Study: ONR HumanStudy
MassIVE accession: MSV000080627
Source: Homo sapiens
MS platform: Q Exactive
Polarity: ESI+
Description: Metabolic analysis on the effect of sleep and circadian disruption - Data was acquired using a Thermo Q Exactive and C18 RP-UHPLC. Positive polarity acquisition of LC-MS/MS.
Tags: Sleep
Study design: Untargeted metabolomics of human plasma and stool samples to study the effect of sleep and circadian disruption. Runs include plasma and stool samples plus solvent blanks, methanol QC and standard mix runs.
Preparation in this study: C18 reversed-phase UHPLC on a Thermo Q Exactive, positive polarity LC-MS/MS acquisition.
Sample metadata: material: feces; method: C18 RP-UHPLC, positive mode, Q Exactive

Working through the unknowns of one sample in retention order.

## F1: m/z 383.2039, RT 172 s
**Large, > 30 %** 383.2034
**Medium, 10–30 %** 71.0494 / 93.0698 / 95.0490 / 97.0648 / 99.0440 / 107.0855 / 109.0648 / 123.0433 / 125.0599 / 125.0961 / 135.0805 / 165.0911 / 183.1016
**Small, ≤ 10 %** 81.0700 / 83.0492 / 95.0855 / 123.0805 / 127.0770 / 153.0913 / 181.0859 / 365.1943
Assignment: Ion formula probably C20H31O7+. This scan alone may not settle the call.
Peaks: 71.0494 C4H7O+ | 81.0700 C6H9+ | 83.0492 C5H7O+ | 93.0698 C7H9+ | 95.0490 C6H7O+ | 95.0855 C7H11+ | 97.0648 C6H9O+ | 99.0440 C5H7O2+ | 107.0855 C8H11+ | 109.0648 C7H9O+ | 123.0433 C7H7O2+ | 125.0599 C7H9O2+ | 153.0913 C9H13O2+ | 165.0911 C10H13O2+ | 181.0859 C10H13O3+ | 183.1016 C10H15O3+ | 365.1943 C20H29O6+ (H2O lost) | 383.2034 C20H31O7+ (precursor)

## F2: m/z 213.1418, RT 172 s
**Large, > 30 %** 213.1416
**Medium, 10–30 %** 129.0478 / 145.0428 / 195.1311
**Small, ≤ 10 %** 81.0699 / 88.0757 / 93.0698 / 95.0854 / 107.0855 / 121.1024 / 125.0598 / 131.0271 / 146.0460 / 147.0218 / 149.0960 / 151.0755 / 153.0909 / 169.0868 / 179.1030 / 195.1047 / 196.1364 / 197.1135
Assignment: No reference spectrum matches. Formula: undetermined. Precursor loses H2O to 195.1311. By mass alone: 107.0855 C8H11+, 95.0854 C7H11+, 93.0698 C7H9+, 81.0699 C6H9+.

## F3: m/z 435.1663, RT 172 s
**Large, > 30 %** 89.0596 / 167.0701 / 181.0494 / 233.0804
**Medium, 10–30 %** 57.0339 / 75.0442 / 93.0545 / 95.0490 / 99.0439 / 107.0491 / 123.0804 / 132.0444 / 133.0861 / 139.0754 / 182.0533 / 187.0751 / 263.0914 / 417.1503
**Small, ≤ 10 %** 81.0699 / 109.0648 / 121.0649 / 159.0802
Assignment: C22H27O9+; most likely C22H26O9 as [M+H]+. No structure assigned.
Peaks: 57.0339 C3H5O+ | 75.0442 C3H7O2+ | 81.0699 C6H9+ | 89.0596 C4H9O2+ | 93.0545 C3H9O3+ | 95.0490 C6H7O+ | 99.0439 C5H7O2+ | 107.0491 C7H7O+ | 109.0648 C7H9O+ | 121.0649 C8H9O+ | 133.0861 C6H13O3+ | 139.0754 C8H11O2+ | 159.0802 C11H11O+ | 167.0701 C9H11O3+ | 181.0494 C9H9O4+ | 187.0751 C12H11O2+ | 233.0804 C13H13O4+ | 263.0914 C14H15O5+
Chance of each structure for C22H26O9 [M+H]+: Ciwujiatone, COc1cc(C(=O)C2COC(c3cc(OC)c(O)c(OC)c3)C2CO)cc(OC)c1O, p=50% | other, p=50%

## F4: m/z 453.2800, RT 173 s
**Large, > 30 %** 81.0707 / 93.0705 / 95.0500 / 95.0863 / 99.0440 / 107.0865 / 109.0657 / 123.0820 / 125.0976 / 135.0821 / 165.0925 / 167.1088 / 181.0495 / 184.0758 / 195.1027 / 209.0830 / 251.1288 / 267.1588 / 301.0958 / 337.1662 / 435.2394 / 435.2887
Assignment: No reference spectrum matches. Formula: undetermined. By mass alone: 109.0657 C7H9O+, 107.0865 C8H11+, 95.0863 C7H11+, 95.0500 C6H7O+, 93.0705 C7H9+, 81.0707 C6H9+.

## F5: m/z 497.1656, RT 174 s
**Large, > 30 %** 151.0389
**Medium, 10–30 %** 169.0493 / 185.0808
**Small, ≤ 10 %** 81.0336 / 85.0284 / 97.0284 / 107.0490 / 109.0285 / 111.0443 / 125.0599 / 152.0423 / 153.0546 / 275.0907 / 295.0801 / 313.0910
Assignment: [M+H]+ of C23H28O12; a weak lead is COc1cc(C(=O)OCC2OC(Oc3cc(OC)c(OC)c(OC)c3)C(O)C(O)C2O)ccc1O or something close to it. Class: Tannins.
Peaks: 107.0490 C7H7O+ | 125.0599 C7H9O2+ | 151.0389 C8H7O3+ | 153.0546 C8H9O3+ | 169.0493 C8H9O4+ | 185.0808 C9H13O4+ | 295.0801 C14H15O7+
Chance of each structure for C23H28O12 [M+H]+: COc1cc(C(=O)OCC2OC(Oc3cc(OC)c(OC)c(OC)c3)C(O)C(O)C2O)ccc1O, p=42% | other, p=58%

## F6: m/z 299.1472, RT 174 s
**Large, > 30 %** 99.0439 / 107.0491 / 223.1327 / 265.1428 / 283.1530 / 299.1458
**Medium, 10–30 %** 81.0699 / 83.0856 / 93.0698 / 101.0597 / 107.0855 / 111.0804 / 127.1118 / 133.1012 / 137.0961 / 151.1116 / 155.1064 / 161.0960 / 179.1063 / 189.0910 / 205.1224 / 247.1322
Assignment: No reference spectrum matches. Candidate ion formulas, none certain: C15H23O6+, score 0.42. Precursor loses C6H10O5 to 137.0961. By mass alone: 133.1012 C10H13+, 107.0855 C8H11+, 93.0698 C7H9+, 83.0856 C6H11+, 81.0699 C6H9+.

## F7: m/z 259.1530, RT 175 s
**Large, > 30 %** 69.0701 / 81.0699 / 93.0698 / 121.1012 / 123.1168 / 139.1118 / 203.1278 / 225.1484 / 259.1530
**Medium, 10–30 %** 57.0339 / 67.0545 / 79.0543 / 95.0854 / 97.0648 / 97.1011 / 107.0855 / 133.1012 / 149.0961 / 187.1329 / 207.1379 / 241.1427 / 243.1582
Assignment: C13H23O5+; most likely C13H22O5 as [M+H]+. No structure assigned. This scan alone may not settle the call.
Peaks: 57.0339 C3H5O+ | 67.0545 C5H7+ | 69.0701 C5H9+ | 79.0543 C6H7+ | 81.0699 C6H9+ | 93.0698 C7H9+ | 95.0854 C7H11+ | 97.0648 C6H9O+ | 97.1011 C7H13+ | 107.0855 C8H11+ | 123.1168 C9H15+ | 133.1012 C10H13+ | 139.1118 C9H15O+ | 187.1329 C10H19O3+ (C3H4O2 lost) | 203.1278 C10H19O4+ (C3H4O lost) | 241.1427 C13H21O4+ (H2O lost) | 259.1530 C13H23O5+ (precursor)

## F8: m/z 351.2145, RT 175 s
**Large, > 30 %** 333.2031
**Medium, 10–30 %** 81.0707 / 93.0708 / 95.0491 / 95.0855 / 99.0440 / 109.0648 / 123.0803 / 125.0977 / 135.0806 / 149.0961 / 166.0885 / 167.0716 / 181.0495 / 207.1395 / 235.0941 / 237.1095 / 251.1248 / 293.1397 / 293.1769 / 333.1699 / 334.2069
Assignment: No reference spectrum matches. Candidate ion formulas, none certain: C18H32NaO5+, score 0.52. If right, neutral C18H32O5, [M+Na]+. Assuming C18H32NaO5+: fragment formulas: 333.2031 C18H30NaO4+, 251.1248 C12H20NaO4+, 237.1095 C11H18NaO4+, 235.0941 C11H16NaO4+, 207.1395 C13H19O2+, 167.0716 C9H11O3+, 109.0648 C7H9O+, 99.0440 C5H7O2+, 95.0855 C7H11+, 95.0491 C6H7O+, 93.0708 C7H9+, 81.0707 C6H9+. Precursor loses H2O to 333.2031.
